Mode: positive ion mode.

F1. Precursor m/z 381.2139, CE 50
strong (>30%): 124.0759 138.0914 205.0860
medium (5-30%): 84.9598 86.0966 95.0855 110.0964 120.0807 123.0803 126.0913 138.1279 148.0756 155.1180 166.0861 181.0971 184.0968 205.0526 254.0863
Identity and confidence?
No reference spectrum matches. Ranked ion formulas (unconfirmed): C18H29N4O5+ (score 0.43, explains 90%). Small ions: 155.1180 C8H15N2O+, 148.0756 C9H10NO+, 138.1279 C9H16N+, 138.0914 C8H12NO+, 126.0913 C7H12NO+, 124.0759 C7H10NO+, 123.0803 C8H11O+, 120.0807 C8H10N+, 110.0964 C7H12N+, 95.0855 C7H11+, 86.0966 C5H12N+.

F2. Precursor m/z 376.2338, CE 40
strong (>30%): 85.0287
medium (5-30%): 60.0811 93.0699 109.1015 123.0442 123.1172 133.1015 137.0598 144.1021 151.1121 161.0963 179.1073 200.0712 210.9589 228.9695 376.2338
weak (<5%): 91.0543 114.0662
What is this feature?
Tentatively the lipid CAR 11:1;O3 (C18H33NO7, [M+H]+).
Peak formulas, by exact mass: m/z 60.0811 C3H10N+ | m/z 85.0287 C4H5O2+ | m/z 91.0543 C7H7+ | m/z 93.0699 C7H9+ | m/z 109.1015 C8H13+ | m/z 123.0442 C7H7O2+ | m/z 123.1172 C9H15+ | m/z 133.1015 C10H13+ | m/z 137.0598 C8H9O2+ | m/z 144.1021 C7H14NO2+ | m/z 151.1121 C10H15O+ | m/z 161.0963 C11H13O+ | m/z 179.1073 C11H15O2+ | m/z 200.0712 C12H10NO2+ | m/z 376.2338 C18H34NO7+ (precursor)

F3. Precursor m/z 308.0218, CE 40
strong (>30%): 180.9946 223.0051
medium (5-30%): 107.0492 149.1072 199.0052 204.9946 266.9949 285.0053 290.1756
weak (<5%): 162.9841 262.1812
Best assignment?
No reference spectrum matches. No formula scored well. Small ions: 107.0492 C7H7O+.

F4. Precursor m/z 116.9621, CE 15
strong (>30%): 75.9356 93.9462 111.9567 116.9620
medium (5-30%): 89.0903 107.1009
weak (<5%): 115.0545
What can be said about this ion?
Likely inorganic or metal-containing ion.

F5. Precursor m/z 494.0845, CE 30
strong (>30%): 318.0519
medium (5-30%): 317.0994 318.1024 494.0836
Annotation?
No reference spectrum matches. No formula scored well. Neutral losses: C6H8O6 to 318.0519.

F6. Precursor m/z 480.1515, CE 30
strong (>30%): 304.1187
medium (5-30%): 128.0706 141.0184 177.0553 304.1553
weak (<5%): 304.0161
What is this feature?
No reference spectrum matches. No formula scored well. Neutral losses: C6H8O6 to 304.1187. Small ions: 141.0184 C6H5O4+, 128.0706 C6H10NO2+.

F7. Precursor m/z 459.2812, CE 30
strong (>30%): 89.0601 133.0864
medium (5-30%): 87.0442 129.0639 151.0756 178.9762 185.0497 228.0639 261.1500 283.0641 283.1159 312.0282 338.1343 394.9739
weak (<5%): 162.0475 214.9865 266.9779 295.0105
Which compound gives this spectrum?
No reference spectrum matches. No formula scored well. Small ions: 151.0756 C9H11O2+, 133.0864 C6H13O3+, 89.0601 C4H9O2+, 87.0442 C4H7O2+. Commonly read as 133.0864 (polyethylene glycol unit), 89.0601 (polyethylene glycol unit), though other structures fit.

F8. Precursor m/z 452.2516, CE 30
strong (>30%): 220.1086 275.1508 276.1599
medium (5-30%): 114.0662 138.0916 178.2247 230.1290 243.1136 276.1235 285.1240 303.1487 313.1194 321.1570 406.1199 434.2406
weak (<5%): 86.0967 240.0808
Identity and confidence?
Tentative composition C21H34N5O6+.
Peak formulas, by exact mass: m/z 86.0967 C5H12N+ | m/z 114.0662 C4H8N3O+ | m/z 138.0916 C8H12NO+ | m/z 220.1086 C11H14N3O2+ | m/z 230.1290 C13H16N3O+ | m/z 240.0808 C18H10N+ | m/z 243.1136 C14H15N2O2+ | m/z 275.1508 C14H19N4O2+ | m/z 276.1235 C15H18NO4+ | m/z 276.1599 C16H22NO3+ | m/z 321.1570 C15H21N4O4+ | m/z 434.2406 C21H32N5O5+ (loss of H2O)

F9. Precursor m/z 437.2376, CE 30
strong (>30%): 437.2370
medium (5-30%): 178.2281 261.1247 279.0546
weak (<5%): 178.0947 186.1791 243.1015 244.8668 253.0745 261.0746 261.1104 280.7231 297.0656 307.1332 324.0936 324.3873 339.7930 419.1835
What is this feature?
Tentative composition C18H38NaO10+. This ion alone may not settle the call.

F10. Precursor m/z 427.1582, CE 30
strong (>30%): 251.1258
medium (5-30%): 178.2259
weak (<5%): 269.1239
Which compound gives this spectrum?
Tentative composition C18H28NaO10+.
Peak formulas, by exact mass: m/z 251.1258 C12H20NaO4+ | m/z 269.1239 C10H21O8+

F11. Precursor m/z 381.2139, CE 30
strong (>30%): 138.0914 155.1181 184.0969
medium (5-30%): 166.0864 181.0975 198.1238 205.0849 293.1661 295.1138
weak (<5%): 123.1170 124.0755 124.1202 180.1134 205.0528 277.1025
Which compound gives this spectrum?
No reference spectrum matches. Ranked ion formulas (unconfirmed): C18H29N4O5+ (score 0.36, explains 82%). Small ions: 155.1181 C8H15N2O+, 138.0914 C8H12NO+.

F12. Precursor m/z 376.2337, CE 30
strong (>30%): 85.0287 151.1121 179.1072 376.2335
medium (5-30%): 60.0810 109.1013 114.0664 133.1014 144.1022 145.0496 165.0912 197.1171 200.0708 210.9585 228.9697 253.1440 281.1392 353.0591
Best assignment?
Tentative composition C18H34NO7+.
Peak formulas, by exact mass: m/z 60.0810 C3H10N+ | m/z 85.0287 C4H5O2+ | m/z 109.1013 C8H13+ | m/z 133.1014 C10H13+ | m/z 144.1022 C7H14NO2+ | m/z 145.0496 C6H9O4+ | m/z 151.1121 C10H15O+ | m/z 165.0912 C10H13O2+ | m/z 179.1072 C11H15O2+ | m/z 197.1171 C11H17O3+ | m/z 200.0708 C12H10NO2+ | m/z 281.1392 C15H21O5+ (loss of C3H13NO2) | m/z 376.2335 C18H34NO7+ (precursor)

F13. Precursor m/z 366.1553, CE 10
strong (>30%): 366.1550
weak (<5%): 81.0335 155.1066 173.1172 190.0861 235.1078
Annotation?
Composition C18H24NO7+; not identified further. A better scan would help confirm this.
Peak formulas, by exact mass: m/z 81.0335 C5H5O+ | m/z 155.1066 C9H15O2+ | m/z 173.1172 C9H17O3+ | m/z 190.0861 C11H12NO2+ | m/z 366.1550 C18H24NO7+ (precursor)

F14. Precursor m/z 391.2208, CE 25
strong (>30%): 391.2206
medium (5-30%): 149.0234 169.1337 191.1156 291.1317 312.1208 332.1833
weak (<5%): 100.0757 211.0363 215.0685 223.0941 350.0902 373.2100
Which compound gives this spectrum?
C19H32N2NaO5+; most likely C19H32N2O5 as [M+Na]+. No structure assigned.
Peak formulas, by exact mass: m/z 100.0757 C5H10NO+ | m/z 149.0234 C8H5O3+ | m/z 169.1337 C9H17N2O+ | m/z 191.1156 C9H16N2NaO+ | m/z 215.0685 C11H12NaO3+ | m/z 223.0941 C10H16NaO4+ | m/z 291.1317 C13H20N2NaO4+ | m/z 332.1833 C17H27NNaO4+ (loss of C2H5NO) | m/z 373.2100 C19H30N2NaO4+ (loss of H2O) | m/z 391.2206 C19H32N2NaO5+ (precursor)

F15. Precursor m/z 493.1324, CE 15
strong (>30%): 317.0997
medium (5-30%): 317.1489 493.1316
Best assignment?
C21H26NaO12+; most likely C21H26O12 as [M+Na]+. No structure assigned.
Peak formulas, by exact mass: m/z 317.0997 C15H18NaO6+ | m/z 493.1316 C21H26NaO12+ (precursor)

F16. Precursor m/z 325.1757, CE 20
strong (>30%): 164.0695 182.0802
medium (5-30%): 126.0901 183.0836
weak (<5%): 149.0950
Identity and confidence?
Composition C16H25N2O5+; not identified further. A better scan would help confirm this.

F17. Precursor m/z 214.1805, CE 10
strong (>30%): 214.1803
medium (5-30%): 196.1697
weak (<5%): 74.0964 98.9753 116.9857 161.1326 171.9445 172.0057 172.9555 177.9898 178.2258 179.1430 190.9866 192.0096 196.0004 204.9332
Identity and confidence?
Tentative composition C12H24NO2+.
Peak formulas, by exact mass: m/z 74.0964 C4H12N+ | m/z 161.1326 C12H17+ (loss of 2 H2O + NH3) | m/z 179.1430 C12H19O+ (loss of H2O + NH3) | m/z 196.1697 C12H22NO+ (loss of H2O) | m/z 214.1803 C12H24NO2+ (precursor)

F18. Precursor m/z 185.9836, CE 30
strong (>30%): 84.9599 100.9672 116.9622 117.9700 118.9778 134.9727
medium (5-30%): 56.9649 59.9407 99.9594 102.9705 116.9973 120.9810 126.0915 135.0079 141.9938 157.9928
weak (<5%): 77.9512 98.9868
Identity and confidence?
Likely inorganic or metal-containing ion.

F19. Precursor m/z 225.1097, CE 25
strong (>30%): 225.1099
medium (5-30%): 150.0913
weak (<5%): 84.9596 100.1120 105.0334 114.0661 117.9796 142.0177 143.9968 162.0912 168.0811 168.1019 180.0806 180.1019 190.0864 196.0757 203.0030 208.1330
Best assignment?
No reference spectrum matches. No formula scored well. Small ions: 150.0913 C9H12NO+, 114.0661 C4H8N3O+.

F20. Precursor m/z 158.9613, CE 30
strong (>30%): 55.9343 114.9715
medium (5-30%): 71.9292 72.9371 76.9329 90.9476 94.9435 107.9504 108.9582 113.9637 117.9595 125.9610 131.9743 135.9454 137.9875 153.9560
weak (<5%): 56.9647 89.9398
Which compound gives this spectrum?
Likely inorganic or metal-containing ion.

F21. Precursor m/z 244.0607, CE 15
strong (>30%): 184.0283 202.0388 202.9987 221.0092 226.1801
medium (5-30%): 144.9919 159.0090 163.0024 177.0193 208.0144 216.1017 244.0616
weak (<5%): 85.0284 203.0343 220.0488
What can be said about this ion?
Likely calcium adduct ion: CaC8H13N4ONa+. A better scan would help confirm this.

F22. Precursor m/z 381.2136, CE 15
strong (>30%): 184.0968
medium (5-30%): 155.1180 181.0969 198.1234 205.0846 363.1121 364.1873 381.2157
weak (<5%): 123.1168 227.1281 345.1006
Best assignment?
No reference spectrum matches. Ranked ion formulas (unconfirmed): C18H29N4O5+ (score 0.83, explains 47%). The first would be C18H28N4O5 as [M+H]+. If C18H29N4O5+: fragments: 364.1873 C18H26N3O5+, 227.1281 C12H19O4+, 198.1234 C9H16N3O2+, 184.0968 C9H14NO3+, 181.0969 C9H13N2O2+, 155.1180 C8H15N2O+, 123.1168 C9H15+.

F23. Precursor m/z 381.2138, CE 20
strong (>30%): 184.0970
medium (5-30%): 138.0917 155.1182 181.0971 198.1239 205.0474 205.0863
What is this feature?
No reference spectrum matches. Ranked ion formulas (unconfirmed): C18H29N4O5+ (score 0.88, explains 68%). The first would be C18H28N4O5 as [M+H]+. If C18H29N4O5+: peaks explained: 205.0863 C12H13O3+, 198.1239 C9H16N3O2+, 184.0970 C9H14NO3+, 181.0971 C9H13N2O2+, 155.1182 C8H15N2O+, 138.0917 C8H12NO+.

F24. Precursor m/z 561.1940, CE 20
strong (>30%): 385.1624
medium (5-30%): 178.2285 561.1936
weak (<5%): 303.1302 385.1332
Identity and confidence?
Tentative composition C26H34NaO12+. A better scan would help confirm this.
Peak formulas, by exact mass: m/z 385.1332 C12H26NaO12+ | m/z 385.1624 C20H26NaO6+ | m/z 561.1936 C26H34NaO12+ (precursor)

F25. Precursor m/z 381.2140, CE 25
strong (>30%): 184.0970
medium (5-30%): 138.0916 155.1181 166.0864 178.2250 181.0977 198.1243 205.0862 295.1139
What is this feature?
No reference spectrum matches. Ranked ion formulas (unconfirmed): C18H29N4O5+ (score 0.26, explains 68%). Small ions: 155.1181 C8H15N2O+, 138.0916 C8H12NO+.

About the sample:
Source given for the study: Homo sapiens
Project: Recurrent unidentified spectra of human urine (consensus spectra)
